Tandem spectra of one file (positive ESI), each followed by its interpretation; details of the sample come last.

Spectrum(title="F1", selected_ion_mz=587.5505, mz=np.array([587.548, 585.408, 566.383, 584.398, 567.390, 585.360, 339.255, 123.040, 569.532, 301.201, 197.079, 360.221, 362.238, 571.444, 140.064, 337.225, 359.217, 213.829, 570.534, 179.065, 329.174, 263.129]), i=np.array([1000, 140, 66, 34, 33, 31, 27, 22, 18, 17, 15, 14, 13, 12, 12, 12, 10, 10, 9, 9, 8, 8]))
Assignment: Best ion formula, uncertain: C36H72N2NaO2+. This ion alone may not settle the call. tR 535 s.

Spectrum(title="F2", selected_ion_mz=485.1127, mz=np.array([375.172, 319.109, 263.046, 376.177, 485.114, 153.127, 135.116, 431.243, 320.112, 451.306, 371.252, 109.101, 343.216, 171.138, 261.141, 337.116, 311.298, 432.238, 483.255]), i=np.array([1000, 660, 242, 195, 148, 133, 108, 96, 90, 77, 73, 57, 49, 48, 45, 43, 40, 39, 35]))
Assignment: Fragments with one fitting formula: 135.116 C10H15+, 109.101 C8H13+. Formula: undetermined. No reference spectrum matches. tR 502 s.

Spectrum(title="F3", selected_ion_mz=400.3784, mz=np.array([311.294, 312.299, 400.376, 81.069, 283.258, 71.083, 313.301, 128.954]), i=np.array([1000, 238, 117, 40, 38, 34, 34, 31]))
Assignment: Best ion formula, uncertain: C24H50NO3+. Estimated probability 0.86. tR 498 s.
Possible structures for C24H50NO3 [M]+ (probability): 2-hydroxyethyl-dimethyl-(2-octadecanoyloxyethyl)azanium, CCCCCCCCCCCCCCCCCC(=O)OCC[N+](C)(C)CCO: 0.45; other: 0.55

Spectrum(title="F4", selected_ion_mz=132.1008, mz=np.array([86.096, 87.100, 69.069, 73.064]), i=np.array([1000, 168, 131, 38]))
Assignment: Precursor loses CH2O2 to 86.096. [M+H]+ of C6H13NO2; a weak lead is Leucine, CC(C)CC(N)C(=O)O or something close to it. Estimated probability 0.62. tR 22 s.
Possible structures for C6H13NO2 [M+H]+ (probability): Leucine, CC(C)CC(N)C(=O)O: 0.62; Isoleucine, CCC(C)C(N)C(=O)O: 0.05; other: 0.33

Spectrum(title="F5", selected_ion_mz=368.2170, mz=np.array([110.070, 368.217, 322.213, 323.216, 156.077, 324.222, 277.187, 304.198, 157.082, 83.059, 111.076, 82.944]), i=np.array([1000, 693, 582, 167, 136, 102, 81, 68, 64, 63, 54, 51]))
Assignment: C18H30N3O5+; most likely C18H29N3O5 as [M+H]+. No structure assigned. Estimated probability 0.90. tR 194 s.
Possible structures for C18H29N3O5 [M+H]+ (probability): O=C(O)CCCCCCCCCCC(=O)NC(Cc1cnc[nH]1)C(=O)O (in silico): 0.21; other: 0.79

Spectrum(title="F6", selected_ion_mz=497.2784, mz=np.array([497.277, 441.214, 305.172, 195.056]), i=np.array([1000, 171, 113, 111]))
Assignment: Precursor loses C4H8 to 441.214. C28H43NaO4P+; most likely C28H43O4P as [M+Na]+. No structure assigned. This ion alone may not settle the call. Estimated probability 0.84. tR 512 s.

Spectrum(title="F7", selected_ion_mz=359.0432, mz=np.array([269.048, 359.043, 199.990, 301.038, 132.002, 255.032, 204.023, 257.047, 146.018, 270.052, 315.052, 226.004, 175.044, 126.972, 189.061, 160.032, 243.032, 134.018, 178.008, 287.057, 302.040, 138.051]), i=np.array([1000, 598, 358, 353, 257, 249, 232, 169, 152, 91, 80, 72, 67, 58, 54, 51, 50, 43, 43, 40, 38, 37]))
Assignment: Candidate ion formulas, none certain: C15H11N4O5S+ (97% of fragment height). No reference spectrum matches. tR 14 s.

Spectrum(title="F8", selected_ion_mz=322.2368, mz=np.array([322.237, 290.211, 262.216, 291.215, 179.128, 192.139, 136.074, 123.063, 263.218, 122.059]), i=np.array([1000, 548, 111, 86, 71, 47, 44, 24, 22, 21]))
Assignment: Precursor loses CH4O to 290.211, C2H4O2 to 262.216. [M+H]+ of C19H31NO3; a weak lead is methyl 12-(5-hydroxy-6-methyl-2-pyridinyl)dodecanoate, COC(=O)CCCCCCCCCCCc1ccc(O)c(C)n1 or something close to it. Estimated probability 0.51. tR 320 s.
Possible structures for C19H31NO3 [M+H]+ (probability): methyl 12-(5-hydroxy-6-methyl-2-pyridinyl)dodecanoate, COC(=O)CCCCCCCCCCCc1ccc(O)c(C)n1: 0.27; other: 0.73

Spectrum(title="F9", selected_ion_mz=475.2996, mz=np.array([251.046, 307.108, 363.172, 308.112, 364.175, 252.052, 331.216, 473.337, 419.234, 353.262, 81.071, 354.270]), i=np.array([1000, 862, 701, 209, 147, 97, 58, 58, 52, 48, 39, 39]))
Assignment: C28H44O4P+; most likely C28H43O4P as [M+H]+. No structure assigned. Likely class: Organic phosphoric acids and derivatives. Estimated probability 0.90. tR 508 s.
Possible structures for C28H43O4P [M+H]+ (probability): bis(2,4-ditert-butylphenyl) hydrogen phosphate, CC(C)(C)c1ccc(OP(=O)(O)Oc2ccc(C(C)(C)C)cc2C(C)(C)C)c(C(C)(C)C)c1: 0.30; bis(2,6-ditert-butylphenyl) hydrogen phosphate, CC(C)(C)c1cccc(C(C)(C)C)c1OP(=O)(O)Oc1c(C(C)(C)C)cccc1C(C)(C)C: 0.07; CC(C)(C)CC(C)(C)c1ccc(OP(=O)(O)Oc2ccc(C(C)(C)CC(C)(C)C)cc2)cc1: 0.04; bis(3,5-ditert-butylphenyl) hydrogen phosphate, CC(C)(C)c1cc(OP(=O)(O)Oc2cc(C(C)(C)C)cc(C(C)(C)C)c2)cc(C(C)(C)C)c1: 0.03; other: 0.56

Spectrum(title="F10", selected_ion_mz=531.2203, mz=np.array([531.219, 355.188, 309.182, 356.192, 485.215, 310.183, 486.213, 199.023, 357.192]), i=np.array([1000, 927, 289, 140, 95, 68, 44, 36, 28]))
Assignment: Precursor loses CH2O2 to 485.215, C6H8O6 to 355.188. C26H36NaO10+; most likely C26H36O10 as [M+Na]+. No structure assigned. Estimated probability 0.90. tR 359 s.

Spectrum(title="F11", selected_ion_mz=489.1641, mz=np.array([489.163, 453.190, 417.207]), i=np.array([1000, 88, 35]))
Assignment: Best ion formula, uncertain: C24H31ClNaO7+. A better scan would help confirm this. tR 268 s.

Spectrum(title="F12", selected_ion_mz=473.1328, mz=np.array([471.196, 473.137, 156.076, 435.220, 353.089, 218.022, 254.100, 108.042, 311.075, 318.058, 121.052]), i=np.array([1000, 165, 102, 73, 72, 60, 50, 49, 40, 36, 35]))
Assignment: C18H25N4O9S+; most likely C18H24N4O9S as [M+H]+. No structure assigned. Much of the strong signal is not assigned to this ion. tR 225 s.

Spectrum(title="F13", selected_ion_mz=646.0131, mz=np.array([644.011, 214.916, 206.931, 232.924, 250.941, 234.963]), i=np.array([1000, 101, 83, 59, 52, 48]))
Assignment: Reads as inorganic or metal-containing ion. Estimated probability 0.80. tR 11 s.

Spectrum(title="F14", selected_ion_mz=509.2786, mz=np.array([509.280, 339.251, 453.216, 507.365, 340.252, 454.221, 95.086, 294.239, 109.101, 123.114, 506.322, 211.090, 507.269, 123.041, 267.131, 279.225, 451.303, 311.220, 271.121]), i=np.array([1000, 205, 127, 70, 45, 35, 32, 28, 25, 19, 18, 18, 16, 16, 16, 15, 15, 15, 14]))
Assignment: Precursor loses C4H8 to 453.216. Fragments with one fitting formula: 109.101 C8H13+, 95.086 C7H11+. Formula: undetermined. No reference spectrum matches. tR 494 s.

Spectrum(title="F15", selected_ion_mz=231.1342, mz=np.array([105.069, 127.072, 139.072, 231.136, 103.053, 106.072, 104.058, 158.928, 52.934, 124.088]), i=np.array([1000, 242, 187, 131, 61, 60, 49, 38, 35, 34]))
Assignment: C11H15N6+; most likely C11H14N6 as [M+H]+. No structure assigned. Estimated probability 0.79. tR 218 s.
Possible structures for C11H14N6 [M+H]+ (probability): 2-N-[(2-methylphenyl)methyl]-1,3,5-triazine-2,4,6-triamine, Cc1ccccc1CNc1nc(N)nc(N)n1: 0.50; 2-N-[(4-methylphenyl)methyl]-1,3,5-triazine-2,4,6-triamine, Cc1ccc(CNc2nc(N)nc(N)n2)cc1: 0.04; other: 0.46

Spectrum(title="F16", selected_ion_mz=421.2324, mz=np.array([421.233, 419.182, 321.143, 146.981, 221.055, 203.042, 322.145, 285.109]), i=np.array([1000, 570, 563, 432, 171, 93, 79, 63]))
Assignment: C18H39NaO7P+; most likely C18H39O7P as [M+Na]+. No structure assigned. Likely class: Organic phosphoric acids and derivatives. Estimated probability 0.95. tR 441 s.
Possible structures for C18H39O7P [M+Na]+ (probability): Tri(butoxyethyl)phosphate, CCCCOCCOP(=O)(OCCOCCCC)OCCOCCCC: 0.16; other: 0.84

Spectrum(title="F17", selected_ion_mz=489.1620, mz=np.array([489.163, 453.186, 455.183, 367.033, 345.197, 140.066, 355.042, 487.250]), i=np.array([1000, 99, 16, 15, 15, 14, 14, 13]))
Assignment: Precursor loses HCl to 453.186. Best ion formula, uncertain: C24H31ClNaO7+. A better scan would help confirm this. Estimated probability 0.75. tR 266 s.

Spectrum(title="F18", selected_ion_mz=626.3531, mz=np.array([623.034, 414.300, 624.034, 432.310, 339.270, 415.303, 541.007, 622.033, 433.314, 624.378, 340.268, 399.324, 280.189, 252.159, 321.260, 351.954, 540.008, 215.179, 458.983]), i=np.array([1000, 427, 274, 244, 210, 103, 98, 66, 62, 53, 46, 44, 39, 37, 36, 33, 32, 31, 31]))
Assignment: C32H52NO11+; most likely C32H51NO11 as [M+H]+. No structure assigned. Much of the strong signal is not assigned to this ion. tR 322 s.

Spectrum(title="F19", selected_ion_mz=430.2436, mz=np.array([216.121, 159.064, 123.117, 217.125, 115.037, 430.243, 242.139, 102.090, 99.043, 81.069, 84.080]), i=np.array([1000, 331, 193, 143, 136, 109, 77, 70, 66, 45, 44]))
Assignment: [M+H]+ of C21H35NO8, probably COC(=O)CCC(=O)OCCN1C(C)(C)CC(OC(=O)CCC(=O)OC)CC1(C)C. Likely class: Carboxylic acids and derivatives. Estimated probability 0.78. tR 238 s.
Possible structures for C21H35NO8 [M+H]+ (probability): COC(=O)CCC(=O)OCCN1C(C)(C)CC(OC(=O)CCC(=O)OC)CC1(C)C: 0.78; other: 0.22

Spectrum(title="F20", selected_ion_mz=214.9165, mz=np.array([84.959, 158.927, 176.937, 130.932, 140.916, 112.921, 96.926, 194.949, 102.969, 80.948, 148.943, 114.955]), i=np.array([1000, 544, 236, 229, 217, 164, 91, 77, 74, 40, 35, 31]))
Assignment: Reads as inorganic or metal-containing ion. Estimated probability 0.80. tR 12 s.

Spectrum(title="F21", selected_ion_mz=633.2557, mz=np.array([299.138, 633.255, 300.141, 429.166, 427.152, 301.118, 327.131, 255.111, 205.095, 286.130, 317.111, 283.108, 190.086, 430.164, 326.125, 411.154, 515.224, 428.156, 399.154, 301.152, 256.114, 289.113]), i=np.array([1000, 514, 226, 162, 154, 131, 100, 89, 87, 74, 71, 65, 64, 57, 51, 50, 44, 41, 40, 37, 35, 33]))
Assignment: Best ion formula, uncertain: C33H37N4O9+. Estimated probability 0.66. tR 348 s.

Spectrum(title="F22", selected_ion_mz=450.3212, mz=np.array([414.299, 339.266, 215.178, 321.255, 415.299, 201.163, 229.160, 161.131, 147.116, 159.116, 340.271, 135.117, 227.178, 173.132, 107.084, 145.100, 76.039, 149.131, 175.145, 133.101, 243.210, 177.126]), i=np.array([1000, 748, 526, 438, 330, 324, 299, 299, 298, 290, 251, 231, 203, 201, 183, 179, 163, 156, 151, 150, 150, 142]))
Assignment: Precursor loses 2 H2O to 414.299. [M+H]+ of C26H43NO5, probably Glycoursodeoxycholic acid, CC(CCC(=O)NCC(=O)O)C1CCC2C3C(O)CC4CC(O)CCC4(C)C3CCC12C. Likely class: Steroids and steroid derivatives. Estimated probability 0.82. tR 356 s.
Possible structures for C26H43NO5 [M+H]+ (probability): Glycoursodeoxycholic acid, CC(CCC(=O)NCC(=O)O)C1CCC2C3C(O)CC4CC(O)CCC4(C)C3CCC12C: 0.82; glycodeoxycholic acid, CC(CCC(=O)NCC(=O)O)C1CCC2C3CCC4CC(O)CCC4(C)C3CC(O)C12C: 0.03; other: 0.15

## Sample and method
Organism or sample type: Homo sapiens
Acquired on: maXis
Preparation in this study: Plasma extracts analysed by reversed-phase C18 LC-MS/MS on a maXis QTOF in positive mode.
Method: C18 reversed phase, positive mode, maXis QTOF
Material: blood plasma
Data set: ONR - Human-Plasma - QTOF
Accession: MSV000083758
